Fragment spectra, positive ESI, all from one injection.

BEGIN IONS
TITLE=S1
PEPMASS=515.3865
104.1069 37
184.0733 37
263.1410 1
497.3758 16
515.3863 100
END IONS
Precursor loses H2O to 497.3758. Ranked ion formulas (unconfirmed): C28H55N2O4S+ (95% of fragment height). Elutes at 5.0 min. Collision energy 23.

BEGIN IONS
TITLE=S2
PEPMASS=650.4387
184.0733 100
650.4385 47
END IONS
The ion is C33H65NO9P+. This scan alone may not settle the call. Confidence 0.98. Elutes at 5.0 min. Collision energy 23.
Fragment ions: m/z 184.0733 C5H15NO4P+; m/z 650.4385 C33H65NO9P+ (precursor)

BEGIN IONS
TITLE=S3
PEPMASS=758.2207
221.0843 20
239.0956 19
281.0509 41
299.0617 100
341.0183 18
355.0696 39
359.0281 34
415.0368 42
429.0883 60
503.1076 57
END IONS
No confident match or formula. Elutes at 5.0 min. Collision energy 23.

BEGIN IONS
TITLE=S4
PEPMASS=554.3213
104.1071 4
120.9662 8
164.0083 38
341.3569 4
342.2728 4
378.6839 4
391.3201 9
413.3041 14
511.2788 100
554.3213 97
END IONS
Probably PE O-22:3, C27H50NO7P, as [M+Na]+. Confidence 0.87. Elutes at 5.0 min. Collision energy 23.
Fragment ions: m/z 164.0083 C2H8NNaO4P+; m/z 391.3201 C25H43O3+; m/z 511.2788 C25H45NaO7P+ (C2H5N lost); m/z 554.3213 C27H50NNaO7P+ (precursor)

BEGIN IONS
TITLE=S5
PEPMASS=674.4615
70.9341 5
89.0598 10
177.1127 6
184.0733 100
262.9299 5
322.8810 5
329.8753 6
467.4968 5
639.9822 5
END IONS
Ranked ion formulas (unconfirmed): C39H64NO8+ (45% of fragment height). Elutes at 5.0 min. Collision energy 23.

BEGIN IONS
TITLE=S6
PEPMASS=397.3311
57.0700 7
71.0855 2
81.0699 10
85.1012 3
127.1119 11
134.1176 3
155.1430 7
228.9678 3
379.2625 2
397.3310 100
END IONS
The ion is C24H45O4+. Confidence 0.99. Elutes at 5.1 min. Collision energy 23.
Fragment ions: m/z 57.0700 C4H9+; m/z 71.0855 C5H11+; m/z 81.0699 C6H9+; m/z 85.1012 C6H13+; m/z 127.1119 C8H15O+; m/z 155.1430 C10H19O+; m/z 397.3310 C24H45O4+ (precursor)
Possible structures for C24H46O5 [M+H-H2O]+ (probability): 0.18 [2-(hydroxymethyl)-2-(octanoyloxymethyl)butyl] decanoate, CCCCCCCCCC(=O)OCC(CC)(CO)COC(=O)CCCCCCC; 0.82 not listed

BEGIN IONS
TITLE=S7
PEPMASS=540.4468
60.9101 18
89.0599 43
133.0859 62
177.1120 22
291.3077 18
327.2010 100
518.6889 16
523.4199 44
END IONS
Ion C28H62NO8+, likely [M+NH4]+ of C28H58O8; structure open. Confidence 0.85. Elutes at 5.1 min. Collision energy 23.
Fragment ions: m/z 327.2010 C14H31O8+; m/z 523.4199 C28H59O8+ (NH3 lost)
Possible structures for C28H58O8 [M+NH4]+ (probability): 0.21 CCCCCCCCCCCCCCOCCOCCOCCOCCOCCOCCOCCO; 0.06 CCCCCCCCCCCCC(C)OCCOCCOCCOCCOCCOCCOCCO (in silico); 0.73 not listed

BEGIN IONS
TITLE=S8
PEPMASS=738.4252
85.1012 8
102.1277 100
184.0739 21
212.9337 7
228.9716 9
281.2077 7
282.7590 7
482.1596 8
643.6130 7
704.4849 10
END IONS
Unassigned. Elutes at 5.1 min. Collision energy 23.

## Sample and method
Source: Homo sapiens
Mass spectrometer: Thermo Orbitrap Exploris 240
Study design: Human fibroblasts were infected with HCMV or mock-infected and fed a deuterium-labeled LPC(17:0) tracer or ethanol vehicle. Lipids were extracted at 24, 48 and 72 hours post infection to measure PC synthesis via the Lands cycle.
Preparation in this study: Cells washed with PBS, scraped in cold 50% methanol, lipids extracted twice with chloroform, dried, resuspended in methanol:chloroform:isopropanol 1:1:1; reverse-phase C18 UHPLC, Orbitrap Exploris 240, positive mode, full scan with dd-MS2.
Sample: material: cultured fibroblast cells; strain: HFF-hTERT fibroblasts; treatment: HCMV infection (TB40/E-GFP); time: 48 hours post infection
Dataset: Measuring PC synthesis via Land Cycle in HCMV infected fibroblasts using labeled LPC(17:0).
